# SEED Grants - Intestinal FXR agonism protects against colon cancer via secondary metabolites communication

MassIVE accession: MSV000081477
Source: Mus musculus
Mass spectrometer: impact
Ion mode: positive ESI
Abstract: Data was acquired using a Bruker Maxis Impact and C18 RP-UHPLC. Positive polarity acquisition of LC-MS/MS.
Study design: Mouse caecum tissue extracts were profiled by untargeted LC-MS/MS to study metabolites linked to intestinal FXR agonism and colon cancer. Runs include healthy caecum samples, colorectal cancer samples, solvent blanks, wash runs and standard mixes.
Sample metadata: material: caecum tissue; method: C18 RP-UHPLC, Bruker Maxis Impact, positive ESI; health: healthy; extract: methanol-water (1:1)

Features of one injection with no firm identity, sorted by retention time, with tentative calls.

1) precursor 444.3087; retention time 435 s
ABUNDANT (25-100%)	136.076 [C8H10NO+] 165.053 [C9H9O3+] 182.081 [C9H12NO3+]
LESS ABUNDANT (5-25%)	119.049 [C8H7O+] 123.044 [C7H7O2+] 137.079 147.042 166.059 183.083
LOW ABUNDANCE (0-5%)	91.054
Interpretation: Tentatively the lipid FA 18:2 amide of tyrosine (C27H41NO4, [M+H]+).

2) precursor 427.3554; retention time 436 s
ABUNDANT (25-100%)	109.101 [C8H13+] 121.100 [C9H13+] 133.101 [C10H13+] 147.116 [C11H15+] 173.132 [C13H17+] 175.147 [C13H19+] 177.162 189.163 [C14H21+] 201.164 [C15H21+] 409.346 [C29H45O+ loss of H2O]
Interpretation: Composition C29H47O2+; not identified further.

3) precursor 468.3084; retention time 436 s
ABUNDANT (25-100%)	136.075 [C8H10NO+] 165.054 [C9H9O3+] 182.081 [C9H12NO3+] 294.313 295.318
LESS ABUNDANT (5-25%)	123.041 133.100 [C10H13+] 189.162 [C14H21+] 203.176 312.325
Interpretation: Tentatively the lipid FA 20:4 amide of tyrosine (C29H41NO4, [M+H]+).

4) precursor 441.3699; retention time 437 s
ABUNDANT (25-100%)	107.086 [C8H11+] 133.100 [C10H13+] 136.075 161.131 [C12H17+] 163.147 [C12H19+] 165.055 189.162 [C14H21+] 203.178 [C15H23+] 215.178 [C16H23+] 229.194 [C17H25+]
Interpretation: Composition C30H49O2+; not identified further.

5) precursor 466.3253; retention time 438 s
ABUNDANT (25-100%)	294.314 [C20H40N+] 312.324 [C20H42NO+]
LESS ABUNDANT (5-25%)	136.076 [C8H10NO+] 295.316 313.324 466.327 [C23H49NO6P+ (precursor)]
LOW ABUNDANCE (0-5%)	155.009 [C3H8O5P+] 165.055 [C9H9O3+] 392.293 [C20H43NO4P+ loss of C3H6O2] 448.315 [C23H47NO5P+ loss of H2O]
Interpretation: Tentatively the lipid LPE O-18:1 (C23H48NO6P, [M+H]+). A better scan would help confirm this.

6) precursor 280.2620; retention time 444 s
ABUNDANT (25-100%)	93.070 [C7H9+] 95.086 [C7H11+] 100.076 [C5H10NO+] 105.069 [C8H9+] 107.084 [C8H11+] 109.101 [C8H13+] 119.085 [C9H11+] 121.101 [C9H13+] 123.115 [C9H15+] 147.116 [C11H15+]
Interpretation: Tentatively the lipid FA 18:2 amide (C18H33NO, [M+H]+).

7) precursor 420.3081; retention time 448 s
ABUNDANT (25-100%)	136.076 [C8H10NO+] 165.053 [C9H9O3+]
LESS ABUNDANT (5-25%)	119.087 [C9H11+] 123.042 [C7H7O2+] 166.055 175.983 182.082 [C9H12NO3+] 203.018 213.039 418.246
Interpretation: Likely Tyr-C16:0, CCCCCCCCCCCCCCCC(=O)NC(Cc1ccc(O)cc1)C(=O)O or a close isomer (C25H41NO4, [M+H]+). Class: Carboxylic acids and derivatives.
Candidates for C25H41NO4 [M+H]+, with the chance of each: Tyr-C16:0, CCCCCCCCCCCCCCCC(=O)NC(Cc1ccc(O)cc1)C(=O)O: 0.47 | ethyl 3-(4-hydroxyphenyl)-2-(tetradecanoylamino)propanoate, CCCCCCCCCCCCCC(=O)NC(Cc1ccc(O)cc1)C(=O)OCC: 0.05 | something else: 0.48

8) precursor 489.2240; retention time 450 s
ABUNDANT (25-100%)	105.070 [C8H9+]
LESS ABUNDANT (5-25%)	103.055 [C8H7+] 106.073 119.047 [C8H7O+] 197.121 249.111 [C14H17O4+]
LOW ABUNDANCE (0-5%)	93.070 121.065 [C8H9O+] 129.066 133.103
Interpretation: Ion formula probably C30H33O6+. Another ion of the same compound would help confirm this.

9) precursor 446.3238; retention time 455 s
ABUNDANT (25-100%)	136.075 [C8H10NO+] 165.053 [C9H9O3+] 182.080 [C9H12NO3+]
LESS ABUNDANT (5-25%)	119.049 [C8H7O+] 123.044 [C7H7O2+] 137.077 147.044 [C9H7O2+] 166.057
LOW ABUNDANCE (0-5%)	91.053 121.101
Interpretation: Ion formula probably C27H44NO4+. A better scan would help confirm this.

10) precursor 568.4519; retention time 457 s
ABUNDANT (25-100%)	311.293 [C20H39O2+] 368.350 [C23H46NO2+] 369.353
LESS ABUNDANT (5-25%)	102.091 [C5H12NO+] 123.117 [C9H15+] 312.294 394.362 568.452
LOW ABUNDANCE (0-5%)	328.322 370.354
Interpretation: Ion formula probably C33H62NO6+. A better scan would help confirm this.

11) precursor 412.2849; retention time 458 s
ABUNDANT (25-100%)	104.052 [C4H10NS+] 133.031 [C5H9O2S+] 150.057 364.281 [C22H38NO3+ loss of CH4S]
LESS ABUNDANT (5-25%)	102.055 [C4H8NO2+] 106.048 107.085 [C8H11+] 109.102 [C8H13+] 318.277 [C21H36NO+ loss of C2H6O2S] 365.280
Interpretation: Tentatively the lipid FA 18:2 amide of methionine (C23H41NO3S, [M+H]+).

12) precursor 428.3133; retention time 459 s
ABUNDANT (25-100%)	118.086 [C5H12NO2+] 119.085 [C9H11+] 129.068 [C10H9+] 131.085 [C10H11+] 143.087 [C11H11+] 145.101 [C11H13+] 157.099 [C12H13+] 159.116 [C12H15+] 169.099 [C13H13+] 171.115 [C13H15+]
Interpretation: Likely the lipid FA 22:6 amide of valine (C27H41NO3, [M+H]+).

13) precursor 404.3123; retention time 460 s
ABUNDANT (25-100%)	93.069 [C7H9+] 105.070 [C8H9+] 118.085 [C5H12NO2+] 129.068 [C10H9+] 145.099 175.146 [C13H19+] 185.131 [C14H17+] 189.164 [C14H21+] 203.179 [C15H23+] 269.224 [C20H29+]
Interpretation: Tentatively the lipid FA 20:4 amide of valine (C25H41NO3, [M+H]+).

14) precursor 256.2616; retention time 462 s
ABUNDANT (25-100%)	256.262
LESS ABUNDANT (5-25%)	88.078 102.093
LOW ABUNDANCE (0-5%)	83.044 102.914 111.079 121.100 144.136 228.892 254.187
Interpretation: Composition C16H34NO+; not identified further. A better scan would help confirm this.

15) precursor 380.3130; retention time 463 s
ABUNDANT (25-100%)	95.086 [C7H11+] 118.087 [C5H12NO2+]
LESS ABUNDANT (5-25%)	93.073 105.069 [C8H9+] 109.101 [C8H13+] 121.101 [C9H13+] 123.115 [C9H15+] 133.100 [C10H13+] 135.118 [C10H15+] 263.238 [C18H31O+]
Interpretation: Tentatively the lipid FA 18:2 amide of norvaline (C23H41NO3, [M+H]+).

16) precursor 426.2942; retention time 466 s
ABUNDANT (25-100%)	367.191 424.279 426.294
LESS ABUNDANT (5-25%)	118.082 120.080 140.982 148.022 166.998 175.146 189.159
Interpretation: Ion formula probably C25H41NNaO3+. Another ion of the same compound would help confirm this.

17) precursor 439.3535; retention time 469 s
ABUNDANT (25-100%)	189.162 [C14H21+] 191.177 203.178 [C15H23+]
LESS ABUNDANT (5-25%)	107.088 121.100 [C9H13+] 133.100 [C10H13+] 147.116 [C11H15+] 175.145 201.163 [C15H21+] 205.193 [C15H25+]
Interpretation: Composition C30H47O2+; not identified further. Class: Prenol lipids. A better scan would help confirm this.
Candidates for C30H48O3 [M+H-H2O]+, with the chance of each: Ursolic acid (Malol), CC1CC(C(=O)O)C2CCC3(C)C(=CCC4C5(C)CCC(O)C(C)(C)C5CCC43C)C2C1C: 0.07 | CC(C)C1CCC2C3=CCC4C5(C)CCC(O)C(C)(C)C5CCC4(C)C3(C)CCC21C(=O)O: 0.04 | Oleanolic acid, CC1(C)CCC2(C(=O)O)CCC3(C)C(=CCC4C5(C)CCC(O)C(C)(C)C5CCC43C)C2C1: 0.03 | something else: 0.86

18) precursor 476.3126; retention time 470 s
ABUNDANT (25-100%)	120.080 [C8H10N+]
LESS ABUNDANT (5-25%)	121.084 129.068 [C10H9+] 131.085 [C10H11+] 143.084 [C11H11+] 145.100 [C11H13+] 157.100 [C12H13+] 166.085 [C9H12NO2+] 171.115 [C13H15+] 185.130 [C14H17+]
Interpretation: Likely the lipid FA 22:6 amide of phenylalanine (C31H41NO3, [M+H]+).

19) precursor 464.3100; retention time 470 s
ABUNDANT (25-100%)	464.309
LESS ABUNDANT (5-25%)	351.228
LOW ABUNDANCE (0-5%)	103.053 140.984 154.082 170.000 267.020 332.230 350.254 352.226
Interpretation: Tentatively the lipid FA 22:6 amide of norleucine (C28H43NO3, [M+Na]+). Another ion of the same compound would help confirm this.

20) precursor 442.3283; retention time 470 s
ABUNDANT (25-100%)	105.069 [C8H9+] 119.085 [C9H11+] 131.085 [C10H11+] 132.102 [C6H14NO2+] 133.101 [C10H13+] 145.100 [C11H13+] 157.101 [C12H13+] 159.115 [C12H15+] 171.115 [C13H15+] 203.178 [C15H23+]
Interpretation: Tentatively the lipid FA 22:6 amide of leucine (C28H43NO3, [M+H]+).

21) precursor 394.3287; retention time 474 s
ABUNDANT (25-100%)	86.097 [C5H12N+] 132.102 [C6H14NO2+]
LESS ABUNDANT (5-25%)	95.086 [C7H11+] 105.070 [C8H9+] 107.085 [C8H11+] 109.102 [C8H13+] 119.085 [C9H11+] 121.100 [C9H13+] 123.116 [C9H15+] 133.101 [C10H13+]
Interpretation: Tentatively the lipid FA 18:2 amide of leucine (C24H43NO3, [M+H]+).

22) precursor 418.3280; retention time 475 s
ABUNDANT (25-100%)	86.097 [C5H12N+] 105.069 [C8H9+] 119.085 [C9H11+] 132.101 [C6H14NO2+] 133.101 [C10H13+] 147.115 [C11H15+] 171.115 [C13H15+] 203.177 [C15H23+] 287.235 [C20H31O+] 416.309
Interpretation: Likely the lipid FA 20:4 amide of leucine (C26H43NO3, [M+H]+).

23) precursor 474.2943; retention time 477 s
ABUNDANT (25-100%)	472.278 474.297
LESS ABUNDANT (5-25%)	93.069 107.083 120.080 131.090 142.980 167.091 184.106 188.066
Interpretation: Composition C29H41NNaO3+; not identified further. Class: Carboxylic acids and derivatives. Another ion of the same compound would help confirm this.

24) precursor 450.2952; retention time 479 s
ABUNDANT (25-100%)	120.080 166.087 [C9H12NO2+] 171.114 188.068 [C9H11NNaO2+] 269.226 287.234 450.296 [C27H41NNaO3+ (precursor)]
LESS ABUNDANT (5-25%)	133.100 161.129 245.228 [C18H29+]
Interpretation: Likely formula C27H41NO3 ([M+Na]+, ion C27H41NNaO3+). Another ion of the same compound would help confirm this.

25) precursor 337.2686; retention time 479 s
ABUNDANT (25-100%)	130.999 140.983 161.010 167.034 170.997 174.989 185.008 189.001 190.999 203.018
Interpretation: Composition C19H38NaO3+; not identified further. Another ion of the same compound would help confirm this. Some main peaks are unassigned, so the spectrum may be mixed.

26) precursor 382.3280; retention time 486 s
ABUNDANT (25-100%)	118.085 [C5H12NO2+]
LESS ABUNDANT (5-25%)	95.084 [C7H11+] 107.085 [C8H11+] 109.101 [C8H13+] 121.101 [C9H13+] 135.115 [C10H15+]
LOW ABUNDANCE (0-5%)	93.069 [C7H9+] 119.089 149.132 151.148
Interpretation: Tentatively the lipid FA 18:1 amide of norvaline (C23H43NO3, [M+H]+).

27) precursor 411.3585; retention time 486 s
ABUNDANT (25-100%)	109.101 [C8H13+] 119.086 [C9H11+] 133.100 [C10H13+] 147.117 [C11H15+] 161.130 175.147 [C13H19+] 177.159 189.162 [C14H21+] 191.178 [C14H23+] 203.179 [C15H23+]
Interpretation: Composition C29H47O+; not identified further. A better scan would help confirm this.

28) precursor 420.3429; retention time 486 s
ABUNDANT (25-100%)	86.096 [C5H12N+] 121.100 [C9H13+] 132.101 [C6H14NO2+]
LESS ABUNDANT (5-25%)	93.071 [C7H9+] 95.085 [C7H11+] 107.084 [C8H11+] 131.084 [C10H11+] 133.103 145.103 [C11H13+] 177.163 [C13H21+]
Interpretation: Likely formula C26H45NO3 ([M+H]+, ion C26H46NO3+). A better scan would help confirm this.

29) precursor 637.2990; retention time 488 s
ABUNDANT (25-100%)	337.020 393.082 [C15H23O8P2+] 525.176 [C25H35O8P2+] 581.237 [C29H43O8P2+ loss of C4H8] 582.241 637.301 [C33H51O8P2+ (precursor)]
LESS ABUNDANT (5-25%)	147.115 [C11H15+] 338.022 469.114 [C21H27O8P2+] 526.175
Interpretation: Ion formula probably C33H51O8P2+.
Candidates for C33H50O8P2 [M+H]+, with the chance of each: CC(C)(C)c1ccc(OP2(=O)OCC3(CO2)COP(=O)(Oc2ccc(C(C)(C)C)cc2C(C)(C)C)OC3)c(C(C)(C)C)c1: 0.47 | something else: 0.53

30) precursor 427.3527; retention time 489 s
ABUNDANT (25-100%)	159.115 165.089 [C10H13O2+] 173.133 [C13H17+] 175.148 [C13H19+] 177.161 187.149 [C14H19+] 189.161 201.162 [C15H21+] 215.177 409.340
Interpretation: Ion formula probably C29H47O2+. A better scan would help confirm this.
Candidates for C29H46O2 [M+H]+, with the chance of each: Cholesta-3,5-dien-3-ol acetate, CC(=O)OC1=CC2=CCC3C(CCC4(C)C(C(C)CCCC(C)C)CCC34)C2(C)CC1: 0.25 | CC(C)=CCCC(C)=CCCC(C)CCCC1(C)CCc2c(C)c(O)c(C)c(C)c2O1: 0.07 | something else: 0.68

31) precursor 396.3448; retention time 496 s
ABUNDANT (25-100%)	86.097 [C5H12N+] 132.101 [C6H14NO2+] 174.989
LESS ABUNDANT (5-25%)	95.086 [C7H11+] 121.100 [C9H13+] 148.960 149.131 [C11H17+] 176.989 189.005 313.169
Interpretation: Tentatively the lipid FA 18:1 amide of leucine (C24H45NO3, [M+H]+).

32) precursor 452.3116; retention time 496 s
ABUNDANT (25-100%)	120.081 [C8H10N+] 452.308
LESS ABUNDANT (5-25%)	107.050 [C7H7O+] 121.099 166.085 176.155 188.070 205.188 398.234 400.244
Interpretation: Ion formula probably C27H43NNaO3+. Another ion of the same compound would help confirm this.

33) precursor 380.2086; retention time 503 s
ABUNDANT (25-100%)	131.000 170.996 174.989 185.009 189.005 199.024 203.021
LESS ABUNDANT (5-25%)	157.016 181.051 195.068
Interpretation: Reads as metal adduct ion.

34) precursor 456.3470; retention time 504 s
ABUNDANT (25-100%)	120.081 [C8H10N+] 166.086 [C9H12NO2+]
LESS ABUNDANT (5-25%)	121.085 131.050 [C9H7O+] 456.340
LOW ABUNDANCE (0-5%)	109.101 120.123 135.116 149.065 165.024
Interpretation: Tentatively the lipid FA 20:2 amide of phenylalanine (C29H45NO3, [M+H]+).
